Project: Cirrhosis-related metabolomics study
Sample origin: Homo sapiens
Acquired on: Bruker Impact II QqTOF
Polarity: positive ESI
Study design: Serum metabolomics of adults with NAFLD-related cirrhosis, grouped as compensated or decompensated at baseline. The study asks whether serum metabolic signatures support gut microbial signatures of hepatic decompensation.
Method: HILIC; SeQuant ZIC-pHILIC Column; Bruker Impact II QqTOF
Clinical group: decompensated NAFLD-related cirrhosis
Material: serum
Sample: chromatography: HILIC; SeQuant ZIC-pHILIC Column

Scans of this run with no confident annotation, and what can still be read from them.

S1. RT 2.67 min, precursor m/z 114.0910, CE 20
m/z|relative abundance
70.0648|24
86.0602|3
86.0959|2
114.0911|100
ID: Ion C6H12NO+, likely [M+H]+ of C6H11NO; structure open. Confidence 0.75.
Peak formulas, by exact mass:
- 70.0648 C4H8N+ (loss of C2H4O)
- 86.0602 C4H8NO+ (loss of C2H4)
- 86.0959 C5H12N+ (loss of CO)
- 114.0911 C6H12NO+ precursor
Candidates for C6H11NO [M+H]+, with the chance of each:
- 2,4,5-trimethyl-2,5-dihydro-1,3-oxazole, CC1=NC(C)OC1C: 0.26
- 1-(oxetan-3-yl)azetidine, C1CN(C2COC2)C1: 0.04
- something else: 0.70

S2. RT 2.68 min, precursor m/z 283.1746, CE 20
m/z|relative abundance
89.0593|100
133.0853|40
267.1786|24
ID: [M+H]+ of C12H26O7, probably Hexaethylene glycol, OCCOCCOCCOCCOCCOCCO. Class: Organooxygen compounds. Confidence 0.73.
Peak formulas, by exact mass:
- 89.0593 C4H9O2+ (piece *CCOCCO)
- 133.0853 C6H13O3+ (piece *CCOCCOCCO)
Candidates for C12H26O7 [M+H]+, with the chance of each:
- Hexaethylene glycol, OCCOCCOCCOCCOCCOCCO: 0.73
- COCCOCCOCCOCCOCCOCO: 0.12
- something else: 0.15

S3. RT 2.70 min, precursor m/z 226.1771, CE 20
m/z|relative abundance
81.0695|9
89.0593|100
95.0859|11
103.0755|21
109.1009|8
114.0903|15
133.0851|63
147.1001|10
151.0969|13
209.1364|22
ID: Best ion formula, uncertain: C13H24NO2+. Confidence 0.69.
Peak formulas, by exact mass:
- 81.0695 C6H9+
- 95.0859 C7H11+
- 103.0755 C5H11O2+
- 109.1009 C8H13+
- 114.0903 C6H12NO+

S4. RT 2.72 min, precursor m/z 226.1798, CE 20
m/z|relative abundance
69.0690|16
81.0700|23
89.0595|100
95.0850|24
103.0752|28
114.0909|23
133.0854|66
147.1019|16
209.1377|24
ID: Best ion formula, uncertain: C13H24NO2+. Confidence 0.69.
Peak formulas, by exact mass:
- 69.0690 C5H9+
- 81.0700 C6H9+
- 95.0850 C7H11+
- 103.0752 C5H11O2+
- 114.0909 C6H12NO+

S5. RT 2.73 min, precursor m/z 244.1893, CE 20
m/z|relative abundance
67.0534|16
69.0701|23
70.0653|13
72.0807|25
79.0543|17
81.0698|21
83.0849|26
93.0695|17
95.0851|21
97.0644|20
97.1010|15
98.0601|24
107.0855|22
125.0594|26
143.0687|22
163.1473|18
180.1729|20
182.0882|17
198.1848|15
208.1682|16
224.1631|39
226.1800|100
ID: Best ion formula, uncertain: C13H26NO3+. Confidence 0.87.
Peak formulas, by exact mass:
- 67.0534 C5H7+
- 69.0701 C5H9+
- 70.0653 C4H8N+
- 72.0807 C4H10N+
- 79.0543 C6H7+
- 81.0698 C6H9+
- 83.0849 C6H11+
- 93.0695 C7H9+
- 95.0851 C7H11+
- 97.0644 C6H9O+
- 97.1010 C7H13+
- 98.0601 C5H8NO+
- 107.0855 C8H11+
- 125.0594 C7H9O2+
- 143.0687 C7H11O3+
- 163.1473 C12H19+ (loss of CH7NO3)
- 180.1729 C12H22N+ (loss of CH2O2 + H2O)
- 198.1848 C12H24NO+ (loss of CH2O2)
- 208.1682 C13H22NO+ (loss of 2 H2O)
- 226.1800 C13H24NO2+ (loss of H2O)

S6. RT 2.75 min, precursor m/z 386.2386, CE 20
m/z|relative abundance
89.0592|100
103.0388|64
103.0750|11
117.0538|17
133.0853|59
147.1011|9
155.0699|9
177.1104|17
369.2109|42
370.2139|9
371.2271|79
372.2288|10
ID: Best ion formula, uncertain: C16H36NO9+. The call may need more than this one scan. Confidence 0.84.
Peak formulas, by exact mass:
- 89.0592 C4H9O2+
- 103.0388 C4H7O3+
- 103.0750 C5H11O2+
- 117.0538 C5H9O3+
- 133.0853 C6H13O3+
- 147.1011 C7H15O3+
- 155.0699 C8H11O3+
- 177.1104 C8H17O4+
- 369.2109 C16H33O9+ (loss of NH3)

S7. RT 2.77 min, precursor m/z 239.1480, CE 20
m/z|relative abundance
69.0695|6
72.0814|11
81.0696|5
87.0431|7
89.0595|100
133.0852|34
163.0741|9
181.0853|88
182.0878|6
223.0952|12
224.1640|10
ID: Ion C10H23O6+, likely [M+H]+ of C10H22O6; structure open. Confidence 0.72.
Peak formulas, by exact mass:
- 69.0695 C5H9+
- 81.0696 C6H9+
- 87.0431 C4H7O2+
- 89.0595 C4H9O2+
- 133.0852 C6H13O3+
Candidates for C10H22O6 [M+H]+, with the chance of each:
- pentaethylene glycol, OCCOCCOCCOCCOCCO: 0.50
- something else: 0.50

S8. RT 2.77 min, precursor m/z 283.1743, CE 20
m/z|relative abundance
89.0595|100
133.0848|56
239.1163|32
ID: Best ion formula, uncertain: C12H27O7+. Confidence 0.51.
Peak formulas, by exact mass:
- 89.0595 C4H9O2+
- 133.0848 C6H13O3+
Candidates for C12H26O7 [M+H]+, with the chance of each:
- Hexaethylene glycol, OCCOCCOCCOCCOCCOCCO: 0.44
- something else: 0.56

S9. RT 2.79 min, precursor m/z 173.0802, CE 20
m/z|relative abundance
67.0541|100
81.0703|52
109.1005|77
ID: Ion C8H13O4+, likely [M+H]+ of C8H12O4; structure open. This ion alone may not settle the call. Confidence 0.80.
Peak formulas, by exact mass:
- 67.0541 C5H7+
- 81.0703 C6H9+ (loss of C2H4O4)

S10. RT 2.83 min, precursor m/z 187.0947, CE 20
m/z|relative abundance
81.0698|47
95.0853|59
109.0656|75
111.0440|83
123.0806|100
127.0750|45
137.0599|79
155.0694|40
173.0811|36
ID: Ion C9H15O4+, likely [M+H]+ of C9H14O4; structure open. Confidence 0.88.
Peak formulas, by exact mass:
- 81.0698 C6H9+
- 95.0853 C7H11+ (loss of C2H4O4)
- 109.0656 C7H9O+ (loss of C2H6O3)
- 111.0440 C6H7O2+ (loss of C3H8O2)
- 123.0806 C8H11O+ (loss of CH2O2 + H2O)
- 127.0750 C7H11O2+ (loss of C2H4O2)
- 137.0599 C8H9O2+ (loss of CH6O2)
- 155.0694 C8H11O3+ (loss of CH4O)
- 173.0811 C8H13O4+ (loss of CH2)

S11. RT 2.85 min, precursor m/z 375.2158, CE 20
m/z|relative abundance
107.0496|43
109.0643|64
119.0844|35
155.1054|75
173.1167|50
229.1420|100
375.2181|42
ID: Best ion formula, uncertain: C20H32NaO5+. This ion alone may not settle the call. Confidence 0.60.
Peak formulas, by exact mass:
- 107.0496 C7H7O+
- 109.0643 C7H9O+
- 173.1167 C9H17O3+

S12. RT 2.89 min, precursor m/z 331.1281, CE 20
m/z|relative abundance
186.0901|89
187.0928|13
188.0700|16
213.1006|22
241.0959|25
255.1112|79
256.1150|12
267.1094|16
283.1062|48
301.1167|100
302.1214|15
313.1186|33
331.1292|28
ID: Best ion formula, uncertain: C17H19N2O5+. Confidence 0.59.
Peak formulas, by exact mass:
- 186.0901 C12H12NO+
- 188.0700 C11H10NO2+
- 213.1006 C13H13N2O+
- 241.0959 C14H13N2O2+ (loss of C3H6O3)
- 255.1112 C15H15N2O2+ (loss of C2H4O3)
- 283.1062 C16H15N2O3+ (loss of CH4O2)
- 301.1167 C16H17N2O4+ (loss of CH2O)
- 313.1186 C17H17N2O4+ (loss of H2O)
- 331.1292 C17H19N2O5+ precursor

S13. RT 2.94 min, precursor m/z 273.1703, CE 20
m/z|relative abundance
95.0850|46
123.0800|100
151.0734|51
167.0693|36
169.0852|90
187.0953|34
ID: Best ion formula, uncertain: C14H25O5+. This scan alone may not settle the call. Confidence 0.70.
Peak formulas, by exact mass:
- 95.0850 C7H11+
- 123.0800 C8H11O+
- 169.0852 C9H13O3+
- 187.0953 C9H15O4+ (loss of C5H10O)

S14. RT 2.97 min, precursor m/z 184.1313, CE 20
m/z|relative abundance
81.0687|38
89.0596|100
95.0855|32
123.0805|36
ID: Best ion formula, uncertain: C10H18NO2+. Confidence 0.63.
Peak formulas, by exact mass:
- 81.0687 C6H9+
- 95.0855 C7H11+ (loss of C3H7NO2)
- 123.0805 C8H11O+ (loss of C2H7NO)

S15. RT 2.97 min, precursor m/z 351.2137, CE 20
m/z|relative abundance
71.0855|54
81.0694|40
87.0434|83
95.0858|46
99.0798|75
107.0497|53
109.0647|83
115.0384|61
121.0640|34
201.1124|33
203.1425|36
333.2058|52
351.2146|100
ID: Ion C20H31O5+, likely [M+H]+ of C20H30O5; structure open. Confidence 0.78.
Peak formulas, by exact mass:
- 71.0855 C5H11+
- 81.0694 C6H9+
- 87.0434 C4H7O2+
- 95.0858 C7H11+
- 99.0798 C6H11O+
- 107.0497 C7H7O+
- 109.0647 C7H9O+
- 115.0384 C5H7O3+
- 121.0640 C8H9O+
- 201.1124 C10H17O4+
- 203.1425 C14H19O+
- 333.2058 C20H29O4+ (loss of H2O)
- 351.2146 C20H31O5+ precursor
